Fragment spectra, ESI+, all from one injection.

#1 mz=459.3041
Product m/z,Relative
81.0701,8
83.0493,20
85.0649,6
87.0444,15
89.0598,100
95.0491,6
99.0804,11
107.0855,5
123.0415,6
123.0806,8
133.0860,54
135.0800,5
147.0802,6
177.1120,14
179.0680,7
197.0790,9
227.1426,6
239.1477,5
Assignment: Fragments with one fitting formula: 147.0802 C10H11O+, 135.0800 C9H11O+, 133.0860 C6H13O3+, 107.0855 C8H11+, 99.0804 C6H11O+, 95.0491 C6H7O+, 89.0598 C4H9O2+, 87.0444 C4H7O2+, 85.0649 C5H9O+, 83.0493 C5H7O+, 81.0701 C6H9+. Often a marker: 133.0860 (polyethylene glycol unit), 89.0598 (polyethylene glycol unit); isomers are possible. Formula: undetermined. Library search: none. Observed at 369 s.

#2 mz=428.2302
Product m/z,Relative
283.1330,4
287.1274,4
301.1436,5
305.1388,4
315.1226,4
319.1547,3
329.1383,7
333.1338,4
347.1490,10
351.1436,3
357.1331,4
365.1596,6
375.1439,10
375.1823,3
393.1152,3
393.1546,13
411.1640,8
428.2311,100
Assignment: Formula: undetermined. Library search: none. Observed at 313 s.

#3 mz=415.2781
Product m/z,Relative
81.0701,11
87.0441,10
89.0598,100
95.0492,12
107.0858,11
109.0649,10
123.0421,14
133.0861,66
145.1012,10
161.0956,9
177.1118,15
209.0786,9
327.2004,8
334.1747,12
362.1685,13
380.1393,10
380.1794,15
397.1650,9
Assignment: Fragments with one fitting formula: 145.1012 C11H13+, 133.0861 C6H13O3+, 109.0649 C7H9O+, 107.0858 C8H11+, 95.0492 C6H7O+, 89.0598 C4H9O2+, 87.0441 C4H7O2+, 81.0701 C6H9+. Often a marker: 133.0861 (polyethylene glycol unit), 89.0598 (polyethylene glycol unit); isomers are possible. Formula: undetermined. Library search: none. Observed at 360 s.

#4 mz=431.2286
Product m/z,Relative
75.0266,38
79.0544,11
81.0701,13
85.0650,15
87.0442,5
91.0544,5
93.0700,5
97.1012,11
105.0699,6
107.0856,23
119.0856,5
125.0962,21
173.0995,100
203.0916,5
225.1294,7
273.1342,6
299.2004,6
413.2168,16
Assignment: Ion formula probably C22H31N4O5+. Possibly formed in the source. Observed at 306 s.

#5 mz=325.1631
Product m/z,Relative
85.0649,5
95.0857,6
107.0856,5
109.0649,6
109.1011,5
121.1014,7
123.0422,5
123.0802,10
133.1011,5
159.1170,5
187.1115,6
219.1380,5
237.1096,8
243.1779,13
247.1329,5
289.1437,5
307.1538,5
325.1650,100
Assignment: Fragments with one fitting formula: 159.1170 C12H15+, 133.1011 C10H13+, 121.1014 C9H13+, 109.1011 C8H13+, 109.0649 C7H9O+, 107.0856 C8H11+, 95.0857 C7H11+, 85.0649 C5H9O+. Formula: undetermined. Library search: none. Observed at 458 s.

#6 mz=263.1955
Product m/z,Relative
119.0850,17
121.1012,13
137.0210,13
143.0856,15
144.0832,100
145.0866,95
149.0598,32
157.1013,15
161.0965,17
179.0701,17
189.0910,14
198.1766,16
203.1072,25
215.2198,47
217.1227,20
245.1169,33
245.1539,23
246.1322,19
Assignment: Formula: undetermined. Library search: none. Observed at 446 s.

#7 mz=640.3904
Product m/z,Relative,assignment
87.0442,16,C4H7O2+
89.0598,77,C4H9O2+ (piece *CCOCCO)
91.0543,7,C7H7+
93.0699,15,C7H9+
95.0491,5,C6H7O+ (piece *Oc1ccccc1)
121.0648,100,C8H9O+ (piece *CCOc1ccccc1)
131.0698,6,C6H11O3+
133.0859,51,C6H13O3+ (piece *CCOCCOCCO)
147.0807,8,C10H11O+
165.0910,41,C10H13O2+ (piece *CCOCCOc1ccccc1)
177.1120,14,C8H17O4+ (piece *CCOCCOCCOCCO)
209.1172,14,C12H17O3+ (piece *CCOCCOCCOc1ccccc1)
Assignment: [M+NH4]+ of C30H54O13, probably OCCOCCOCCOCCOCCOCCOCCOCCOCCOCCOCCOCCOc1ccccc1. Class: Phenol ethers. Confidence 0.75. Observed at 435 s.
Chance of each structure for C30H54O13 [M+NH4]+: OCCOCCOCCOCCOCCOCCOCCOCCOCCOCCOCCOCCOc1ccccc1: 0.75; not listed: 0.25

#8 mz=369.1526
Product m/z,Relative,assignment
107.0859,10,C8H11+
119.0856,9,C9H11+
121.1010,10,C9H13+
123.0419,8,C5H8NaO2+
123.0805,11,
140.0680,10,
145.1012,8,C11H13+
181.0845,7,C8H14NaO3+
209.0788,9,C9H14NaO4+
231.1374,7,C15H19O2+
245.1166,7,C15H17O3+
259.1334,7,
287.1648,8,
305.1736,8,
333.1693,10,
334.1719,9,
352.1826,9,
369.1534,100,C16H26NaO8+ precursor
Assignment: Ion C16H26NaO8+, likely [M+Na]+ of C16H26O8; structure open. Another ion of the same compound would help confirm this. Confidence 0.80. Observed at 397 s.

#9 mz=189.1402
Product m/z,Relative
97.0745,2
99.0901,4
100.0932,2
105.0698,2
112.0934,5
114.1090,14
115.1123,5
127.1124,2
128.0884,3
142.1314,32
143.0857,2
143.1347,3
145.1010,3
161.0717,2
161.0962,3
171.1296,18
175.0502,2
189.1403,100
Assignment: Neutral losses: H2O to 171.1296, C2H5NO2 to 114.1090. Fragments with one fitting formula: 145.1010 C11H13+, 143.0857 C11H11+, 105.0698 C8H9+. Formula: undetermined. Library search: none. Observed at 299 s.

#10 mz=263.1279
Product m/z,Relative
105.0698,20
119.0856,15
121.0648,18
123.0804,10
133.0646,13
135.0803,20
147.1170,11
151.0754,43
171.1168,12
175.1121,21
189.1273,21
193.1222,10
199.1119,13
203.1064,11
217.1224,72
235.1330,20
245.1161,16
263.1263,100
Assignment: Neutral losses: CO to 235.1330, CH2O2 to 217.1224, CH2O2 + H2O to 199.1119, C2H2O3 to 189.1273. Fragments with one fitting formula: 171.1168 C13H15+, 151.0754 C9H11O2+, 147.1170 C11H15+, 135.0803 C9H11O+, 121.0648 C8H9O+, 119.0856 C9H11+, 105.0698 C8H9+. Formula: undetermined. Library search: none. Observed at 381 s.

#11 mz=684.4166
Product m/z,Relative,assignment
87.0442,21,C4H7O2+
89.0598,89,C4H9O2+
93.0699,27,C7H9+
95.0490,15,C6H7O+
99.0440,11,C5H7O2+
115.0755,5,C6H11O2+
121.0649,100,C8H9O+
133.0860,55,C6H13O3+
137.0959,13,C9H13O+
147.0805,13,C10H11O+
165.0912,44,C10H13O2+
177.1121,14,C8H17O4+
191.1058,6,C12H15O2+
209.1174,16,C12H17O3+
238.8699,6,
262.1200,6,
508.1148,6,
662.6854,6,
Assignment: Tentatively OCCOCCOCCOCCOCCOCCOCCOCCOCCOCCOCCOCCOCCOc1ccccc1 (C32H58O14, [M+NH4]+). Class: Phenol ethers. Confidence 0.59. Observed at 439 s.
Chance of each structure for C32H58O14 [M+NH4]+: OCCOCCOCCOCCOCCOCCOCCOCCOCCOCCOCCOCCOCCOc1ccccc1: 0.59; not listed: 0.41

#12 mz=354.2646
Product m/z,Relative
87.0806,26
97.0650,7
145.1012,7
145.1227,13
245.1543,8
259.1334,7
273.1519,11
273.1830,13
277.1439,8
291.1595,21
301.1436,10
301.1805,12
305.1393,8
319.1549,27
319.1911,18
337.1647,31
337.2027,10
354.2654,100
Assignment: Ion formula probably C20H36NO4+. Observed at 460 s.

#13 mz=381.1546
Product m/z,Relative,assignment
161.0966,21,C11H13O+
171.1176,19,C13H15+
229.1233,19,C15H17O2+
243.1390,20,C16H19O2+
271.1331,24,C17H19O3+
299.1284,28,C18H19O4+
299.1646,25,
317.1387,32,C18H21O5+
317.1761,33,
327.1600,23,
331.2364,21,
335.1494,27,C18H23O6+
345.1709,44,
349.1314,20,
349.2489,52,
363.1406,42,
363.1827,39,
381.1524,100,C19H25O8+ precursor
Assignment: Ion C19H25O8+, likely [M+H]+ of C19H24O8; structure open. Confidence 0.90. Observed at 367 s.

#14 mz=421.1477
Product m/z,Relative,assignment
107.0857,6,C8H11+
133.1012,6,C10H13+
159.0807,6,C11H11O+
283.1324,6,C18H19O3+
297.1483,6,
311.1641,7,
315.1583,6,
329.1750,6,
339.1584,7,
343.1551,7,
357.1319,6,C18H22NaO6+
357.1708,11,
375.1432,7,
375.1812,6,
385.1651,9,
403.1371,11,C19H24NaO8+
403.1819,18,
421.1466,100,C19H26NaO9+ precursor
Assignment: Ion formula probably C19H26NaO9+. Another ion of the same compound would help confirm this. Confidence 0.70. Observed at 338 s.

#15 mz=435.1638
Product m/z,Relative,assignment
91.1132,41,
95.0494,7,C6H7O+
109.0649,7,C7H9O+
147.0807,7,C10H11O+
150.1419,7,
171.1176,7,C13H15+
281.1544,7,C19H21O2+
283.1339,7,C18H19O3+
325.1450,8,
343.1549,7,C20H23O5+
353.1400,8,
371.1501,11,C21H23O6+
389.1611,7,
399.1451,8,C22H23O7+
399.1832,7,
417.1497,15,
417.2006,7,
435.1647,100,C22H27O9+ precursor
Assignment: Ion formula probably C22H27O9+. A better scan would help confirm this. Confidence 0.72. Observed at 318 s.

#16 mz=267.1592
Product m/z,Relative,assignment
107.0855,28,C8H11+
109.1015,30,C8H13+
111.0442,31,C6H7O2+
119.0857,32,C9H11+
121.1015,29,C9H13+
123.0805,39,
130.0676,79,
133.1010,31,C10H13+
145.1010,30,C11H13+
151.0755,57,C9H11O2+
189.1270,56,C13H17O+
193.0856,38,C11H13O3+
207.1011,28,C12H15O3+
207.1373,34,C13H19O2+
209.1175,49,C12H17O3+
231.1377,30,C15H19O2+
249.1487,66,C15H21O3+
267.1581,100,C15H23O4+ precursor
Assignment: Composition C15H23O4+; not identified further. Confidence 1.00. Observed at 411 s.

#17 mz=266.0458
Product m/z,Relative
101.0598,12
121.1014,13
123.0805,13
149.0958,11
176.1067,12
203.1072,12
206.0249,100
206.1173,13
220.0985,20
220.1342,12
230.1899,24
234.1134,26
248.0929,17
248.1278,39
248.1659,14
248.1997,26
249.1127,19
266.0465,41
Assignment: Neutral losses: C2H4O2 to 206.0249. Fragments with one fitting formula: 101.0598 C5H9O2+. Formula: undetermined. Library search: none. Observed at 327 s.

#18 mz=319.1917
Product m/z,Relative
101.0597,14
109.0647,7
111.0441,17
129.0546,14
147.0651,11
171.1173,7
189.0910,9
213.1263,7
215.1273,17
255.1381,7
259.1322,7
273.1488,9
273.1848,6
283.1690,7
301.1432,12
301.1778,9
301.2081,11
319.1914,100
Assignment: Neutral losses: C2H6O to 273.1488. Fragments with one fitting formula: 171.1173 C13H15+, 147.0651 C6H11O4+, 129.0546 C6H9O3+, 111.0441 C6H7O2+, 109.0647 C7H9O+, 101.0597 C5H9O2+. Formula: undetermined. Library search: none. Observed at 446 s.

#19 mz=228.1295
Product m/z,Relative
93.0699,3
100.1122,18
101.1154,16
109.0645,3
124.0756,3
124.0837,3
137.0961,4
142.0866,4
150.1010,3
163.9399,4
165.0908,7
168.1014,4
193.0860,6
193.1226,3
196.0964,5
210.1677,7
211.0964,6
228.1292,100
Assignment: Formula: undetermined. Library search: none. Observed at 299 s.

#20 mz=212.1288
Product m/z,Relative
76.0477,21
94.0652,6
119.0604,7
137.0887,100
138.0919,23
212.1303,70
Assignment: Fragments with one fitting formula: 94.0652 C6H8N+. Formula: undetermined. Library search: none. Observed at 268 s.

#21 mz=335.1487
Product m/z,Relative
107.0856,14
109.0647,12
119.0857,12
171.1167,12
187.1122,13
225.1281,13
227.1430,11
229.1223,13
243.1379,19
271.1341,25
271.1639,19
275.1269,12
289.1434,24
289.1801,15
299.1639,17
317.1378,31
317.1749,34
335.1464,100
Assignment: Neutral losses: H2O to 317.1378, CH2O2 to 289.1434, C2H4O2 to 275.1269. Fragments with one fitting formula: 171.1167 C13H15+, 119.0857 C9H11+, 109.0647 C7H9O+, 107.0856 C8H11+. Formula: undetermined. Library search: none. Observed at 419 s.

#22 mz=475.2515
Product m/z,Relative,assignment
79.0544,5,C6H7+
83.0491,4,C5H7O+
95.0492,7,C6H7O+
97.0649,4,C6H9O+
119.0858,4,C9H11+
123.0418,14,C5H8NaO2+
123.0804,4,
133.1013,4,C10H13+
137.0580,9,C6H10NaO2+
167.0698,4,C9H11O3+
173.0968,5,C12H13O+
177.0898,4,
179.0693,5,
197.0786,7,C8H14NaO4+
431.2069,5,
443.1668,5,
457.1823,4,
475.2488,100,C21H40NaO10+ precursor
Assignment: Ion C21H40NaO10+, likely [M+Na]+ of C21H40O10; structure open. Another ion of the same compound would help confirm this. Confidence 0.87. Observed at 391 s.

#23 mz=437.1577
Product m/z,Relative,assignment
81.0337,5,C5H5O+
83.0493,100,C5H7O+
95.0492,5,C6H7O+
109.0649,5,C7H9O+
131.0854,5,C10H11+
135.0804,5,C9H11O+
137.0598,5,C8H9O2+
147.0805,5,C10H11O+
159.0808,5,C11H11O+
161.0963,5,C11H13O+
185.0967,4,C13H13O+
201.0916,7,C13H13O2+
247.0971,5,C14H15O4+
327.1594,5,C20H23O4+
355.1541,7,
373.1295,4,
373.1657,5,
419.1785,9,
Assignment: Ion formula probably C20H30KO8+. Confidence 0.56. Observed at 304 s.

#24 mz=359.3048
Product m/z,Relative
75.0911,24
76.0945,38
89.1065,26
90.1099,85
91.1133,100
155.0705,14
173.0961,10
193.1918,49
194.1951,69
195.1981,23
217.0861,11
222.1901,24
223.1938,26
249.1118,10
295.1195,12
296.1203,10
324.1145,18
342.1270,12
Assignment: Fragments with one fitting formula: 155.0705 C8H11O3+. Formula: undetermined. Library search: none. Observed at 269 s.

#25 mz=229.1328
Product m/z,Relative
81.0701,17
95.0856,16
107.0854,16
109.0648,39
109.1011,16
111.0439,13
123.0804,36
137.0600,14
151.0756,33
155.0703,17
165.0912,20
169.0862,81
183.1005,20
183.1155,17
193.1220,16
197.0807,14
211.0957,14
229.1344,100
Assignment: Fragments with one fitting formula: 169.0862 C9H13O3+, 109.1011 C8H13+, 109.0648 C7H9O+, 107.0854 C8H11+, 95.0856 C7H11+, 81.0701 C6H9+. Formula: undetermined. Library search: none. Observed at 300 s.

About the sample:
Source given for the study: environmental samples
MS platform: Q Exactive
Run details: setting: dark incubation experiment; material: seawater dissolved organic matter extract; extract: PPL solid-phase extraction, methanol eluate; time: initial
Study: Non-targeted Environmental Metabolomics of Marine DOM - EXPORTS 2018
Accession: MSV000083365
